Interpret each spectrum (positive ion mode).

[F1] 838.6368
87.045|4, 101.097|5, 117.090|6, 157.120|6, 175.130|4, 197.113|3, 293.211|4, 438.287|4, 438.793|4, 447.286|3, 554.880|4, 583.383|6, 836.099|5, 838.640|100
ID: Tentative composition C46H89NNaO10+. Another ion of the same compound would help confirm this. Observed at 592 s.

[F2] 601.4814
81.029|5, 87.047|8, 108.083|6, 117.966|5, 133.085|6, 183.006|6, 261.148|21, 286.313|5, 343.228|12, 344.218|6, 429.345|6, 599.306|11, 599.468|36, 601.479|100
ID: Tentative composition C38H65O5+. Observed at 593 s.

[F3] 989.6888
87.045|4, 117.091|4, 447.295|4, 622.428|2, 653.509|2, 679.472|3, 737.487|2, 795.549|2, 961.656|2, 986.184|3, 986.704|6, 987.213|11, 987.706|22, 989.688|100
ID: Mass differences fit C2H4 to 961.656. Fragments with one fitting formula: 117.091 C6H13O2+. Formula: undetermined. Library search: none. Observed at 594 s.

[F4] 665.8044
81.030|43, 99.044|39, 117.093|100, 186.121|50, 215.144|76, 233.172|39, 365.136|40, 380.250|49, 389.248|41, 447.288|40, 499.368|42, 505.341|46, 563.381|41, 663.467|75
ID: Likely inorganic or metal-containing ion. A better scan would help confirm this. Confidence 0.78. Observed at 594 s.

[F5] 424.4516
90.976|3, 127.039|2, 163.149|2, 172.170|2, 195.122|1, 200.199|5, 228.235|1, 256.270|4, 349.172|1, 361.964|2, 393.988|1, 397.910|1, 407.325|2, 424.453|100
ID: Tentative composition C28H58NO+. A better scan would help confirm this. Observed at 595 s.

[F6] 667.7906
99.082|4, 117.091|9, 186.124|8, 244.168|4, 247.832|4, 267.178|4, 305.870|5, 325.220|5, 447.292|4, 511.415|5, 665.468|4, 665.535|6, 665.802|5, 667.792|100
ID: Likely inorganic or metal-containing ion. A better scan would help confirm this. Confidence 0.78. Observed at 596 s.

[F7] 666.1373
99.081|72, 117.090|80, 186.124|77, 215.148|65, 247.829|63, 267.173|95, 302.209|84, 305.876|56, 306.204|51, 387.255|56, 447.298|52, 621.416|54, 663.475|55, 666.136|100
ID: Likely inorganic or metal-containing ion. A better scan would help confirm this. Confidence 0.72. Observed at 597 s.

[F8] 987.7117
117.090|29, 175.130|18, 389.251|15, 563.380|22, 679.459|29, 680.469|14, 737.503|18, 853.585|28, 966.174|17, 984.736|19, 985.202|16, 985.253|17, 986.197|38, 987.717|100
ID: Formula: undetermined. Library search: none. Observed at 597 s.

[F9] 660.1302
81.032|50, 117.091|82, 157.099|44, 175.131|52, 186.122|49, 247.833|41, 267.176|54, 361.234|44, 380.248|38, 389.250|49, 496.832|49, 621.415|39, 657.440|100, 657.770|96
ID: Formula: undetermined. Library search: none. Observed at 598 s.

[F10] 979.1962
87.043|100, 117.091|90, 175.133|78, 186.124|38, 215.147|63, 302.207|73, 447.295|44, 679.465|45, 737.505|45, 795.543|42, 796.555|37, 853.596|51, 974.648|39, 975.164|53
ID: Fragments with one fitting formula: 117.091 C6H13O2+, 87.043 C4H7O2+. Formula: undetermined. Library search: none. Observed at 601 s.

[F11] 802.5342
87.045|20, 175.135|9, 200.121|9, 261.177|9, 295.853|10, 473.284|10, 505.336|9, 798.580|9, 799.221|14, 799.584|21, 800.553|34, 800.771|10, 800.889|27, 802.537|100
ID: Fragments with one fitting formula: 87.045 C4H7O2+. Formula: undetermined. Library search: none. Observed at 602 s.

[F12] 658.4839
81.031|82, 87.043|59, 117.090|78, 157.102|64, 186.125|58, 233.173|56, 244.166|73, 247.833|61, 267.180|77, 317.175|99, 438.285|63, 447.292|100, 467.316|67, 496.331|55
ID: Fragments with one fitting formula: 157.102 C12H13+, 87.043 C4H7O2+. Formula: undetermined. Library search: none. Observed at 603 s.

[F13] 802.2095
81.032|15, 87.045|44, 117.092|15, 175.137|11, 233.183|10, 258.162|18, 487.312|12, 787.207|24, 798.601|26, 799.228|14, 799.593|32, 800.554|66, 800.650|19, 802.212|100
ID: Fragments with one fitting formula: 117.092 C6H13O2+, 87.045 C4H7O2+. Formula: undetermined. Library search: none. Observed at 604 s.

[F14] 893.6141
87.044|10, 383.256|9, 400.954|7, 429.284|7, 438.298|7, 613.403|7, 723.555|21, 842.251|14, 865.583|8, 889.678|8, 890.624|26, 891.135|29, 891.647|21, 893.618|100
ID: Mass differences fit C2H4 to 865.583. Fragments with one fitting formula: 87.044 C4H7O2+. Formula: undetermined. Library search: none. Observed at 605 s.

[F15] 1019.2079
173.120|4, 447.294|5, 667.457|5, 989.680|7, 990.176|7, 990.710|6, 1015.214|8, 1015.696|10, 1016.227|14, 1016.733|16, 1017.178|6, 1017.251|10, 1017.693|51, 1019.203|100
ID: Formula: undetermined. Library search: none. Observed at 608 s.

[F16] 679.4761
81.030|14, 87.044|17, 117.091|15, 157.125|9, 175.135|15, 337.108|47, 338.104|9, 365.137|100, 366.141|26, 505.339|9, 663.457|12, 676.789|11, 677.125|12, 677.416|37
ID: Fragments with one fitting formula: 87.044 C4H7O2+. Formula: undetermined. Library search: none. Observed at 614 s.

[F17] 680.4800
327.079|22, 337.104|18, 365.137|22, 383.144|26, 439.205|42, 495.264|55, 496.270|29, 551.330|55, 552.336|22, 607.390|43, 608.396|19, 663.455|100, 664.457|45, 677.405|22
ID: [M+NH4]+ of C42H63O4P, probably Tris(2,4-di-tert-butylphenyl)phosphate, CC(C)(C)c1ccc(OP(=O)(Oc2ccc(C(C)(C)C)cc2C(C)(C)C)Oc2ccc(C(C)(C)C)cc2C(C)(C)C)c(C(C)(C)C)c1. Confidence 0.78. Observed at 616 s.
Candidates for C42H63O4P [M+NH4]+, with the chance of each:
- Tris(2,4-di-tert-butylphenyl)phosphate, CC(C)(C)c1ccc(OP(=O)(Oc2ccc(C(C)(C)C)cc2C(C)(C)C)Oc2ccc(C(C)(C)C)cc2C(C)(C)C)c(C(C)(C)C)c1: 0.78
- none of these: 0.22
Fragment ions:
- m/z 663.455 C42H64O4P+ loss of NH3
- m/z 607.390 C38H56O4P+ loss of C4H11N
- m/z 551.330 C34H48O4P+ loss of C8H19N
- m/z 495.264 C30H40O4P+ loss of C12H27N
- m/z 439.205 C26H32O4P+

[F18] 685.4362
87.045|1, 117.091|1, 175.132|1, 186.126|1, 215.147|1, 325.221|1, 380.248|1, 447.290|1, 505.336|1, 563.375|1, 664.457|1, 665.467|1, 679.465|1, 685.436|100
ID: Tentative composition C42H63NaO4P+. Another ion of the same compound would help confirm this. Observed at 616 s.

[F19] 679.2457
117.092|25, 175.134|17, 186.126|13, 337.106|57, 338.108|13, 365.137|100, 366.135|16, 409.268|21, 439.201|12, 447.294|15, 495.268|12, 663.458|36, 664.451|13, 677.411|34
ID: Tentative composition C35H35N8O5S+. A better scan would help confirm this. Observed at 621 s.

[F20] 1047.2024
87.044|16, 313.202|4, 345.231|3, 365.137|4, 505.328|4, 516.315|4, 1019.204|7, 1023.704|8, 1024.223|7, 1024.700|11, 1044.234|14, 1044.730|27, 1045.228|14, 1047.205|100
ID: Mass differences fit CO to 1019.204. Fragments with one fitting formula: 87.044 C4H7O2+. Formula: undetermined. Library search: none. Observed at 625 s.

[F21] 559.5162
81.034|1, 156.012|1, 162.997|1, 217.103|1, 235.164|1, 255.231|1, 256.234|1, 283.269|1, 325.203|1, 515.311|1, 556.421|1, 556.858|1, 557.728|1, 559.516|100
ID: The ion is C34H68N2NaO2+. Another ion of the same compound would help confirm this. Observed at 625 s.

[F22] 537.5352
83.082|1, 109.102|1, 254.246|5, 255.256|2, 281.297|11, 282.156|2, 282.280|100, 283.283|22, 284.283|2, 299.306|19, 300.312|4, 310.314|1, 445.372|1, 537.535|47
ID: Tentatively N-[2-(hexadecanoylamino)ethyl]hexadecanamide, CCCCCCCCCCCCCCCC(=O)NCCNC(=O)CCCCCCCCCCCCCCC or a related isomer (C34H68N2O2, [M+H]+). Class: Fatty Acyls. Confidence 0.67. Observed at 626 s.
Candidates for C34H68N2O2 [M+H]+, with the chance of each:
- N-[2-(hexadecanoylamino)ethyl]hexadecanamide, CCCCCCCCCCCCCCCC(=O)NCCNC(=O)CCCCCCCCCCCCCCC: 0.67
- none of these: 0.33
Fragment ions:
- m/z 537.535 C34H69N2O2+ (precursor)
- m/z 299.306 C18H39N2O+
- m/z 282.280 C18H36NO+
- m/z 254.246 C16H32NO+

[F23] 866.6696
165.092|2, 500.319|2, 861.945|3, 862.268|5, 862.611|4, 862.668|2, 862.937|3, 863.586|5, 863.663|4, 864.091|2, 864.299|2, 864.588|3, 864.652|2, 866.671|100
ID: Tentative composition C48H93NNaO10+. Another ion of the same compound would help confirm this. Observed at 637 s.

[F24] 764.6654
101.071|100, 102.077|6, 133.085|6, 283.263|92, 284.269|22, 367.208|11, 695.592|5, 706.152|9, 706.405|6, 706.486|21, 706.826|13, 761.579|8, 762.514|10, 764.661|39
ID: Tentative composition C43H90NO9+. Observed at 639 s.

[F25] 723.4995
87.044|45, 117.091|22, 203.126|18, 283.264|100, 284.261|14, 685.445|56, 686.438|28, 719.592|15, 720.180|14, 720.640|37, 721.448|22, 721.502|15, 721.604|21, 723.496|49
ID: Fragments with one fitting formula: 117.091 C6H13O2+, 87.044 C4H7O2+. Formula: undetermined. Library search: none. Observed at 640 s.

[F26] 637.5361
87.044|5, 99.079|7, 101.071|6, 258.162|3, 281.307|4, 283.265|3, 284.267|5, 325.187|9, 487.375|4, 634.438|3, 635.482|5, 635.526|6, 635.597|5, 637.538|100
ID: Likely inorganic or metal-containing ion. A better scan would help confirm this. Confidence 0.77. Observed at 644 s.

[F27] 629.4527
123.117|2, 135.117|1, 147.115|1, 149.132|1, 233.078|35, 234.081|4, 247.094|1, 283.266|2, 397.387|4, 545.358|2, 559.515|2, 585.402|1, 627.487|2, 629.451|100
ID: Tentative composition C40H62NaO4+. Confidence 0.50. Observed at 646 s.
Candidates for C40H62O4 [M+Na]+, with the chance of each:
- CCC(CCC(C)C1CCC2C3CC=C4CC(OC(=O)CCc5ccc(OC)c(OC)c5)CCC4(C)C3CCC12C)C(C)C (in silico): 0.17
- none of these: 0.83
Fragment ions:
- m/z 629.451 C40H62NaO4+ (precursor)
- m/z 545.358 C34H50NaO4+ loss of C6H12
- m/z 233.078 C11H14NaO4+
- m/z 123.117 C9H15+

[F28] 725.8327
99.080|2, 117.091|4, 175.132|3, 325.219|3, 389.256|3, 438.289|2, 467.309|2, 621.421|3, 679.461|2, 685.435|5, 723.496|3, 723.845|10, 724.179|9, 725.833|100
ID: Fragments with one fitting formula: 117.091 C6H13O2+, 99.080 C6H11O+. Formula: undetermined. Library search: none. Observed at 651 s.

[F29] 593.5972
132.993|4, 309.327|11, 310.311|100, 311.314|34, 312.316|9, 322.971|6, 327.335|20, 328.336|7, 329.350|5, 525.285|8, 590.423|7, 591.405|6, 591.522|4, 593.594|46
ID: Tentatively CCCCCCCCCCCCCCCCCC(=O)NCCNC(=O)CCCCCCCCCCCCCCCCC or a related isomer (C38H76N2O2, [M+H]+). A better scan would help confirm this. Confidence 0.64. Observed at 652 s.
Candidates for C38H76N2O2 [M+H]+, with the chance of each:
- CCCCCCCCCCCCCCCCCC(=O)NCCNC(=O)CCCCCCCCCCCCCCCCC: 0.64
- CC(C)CCCCCCCCCCCCCCC(=O)NCCNC(=O)CCCCCCCCCCCCCCC(C)C: 0.04
- none of these: 0.32
Fragment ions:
- m/z 593.594 C38H77N2O2+ (precursor)
- m/z 327.335 C20H43N2O+
- m/z 310.311 C20H40NO+
- m/z 309.327 C20H41N2+

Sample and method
Sample origin: Homo sapiens
Mass spectrometer: maXis
This injection: material: feces
Project: Danone fermentation study
Repository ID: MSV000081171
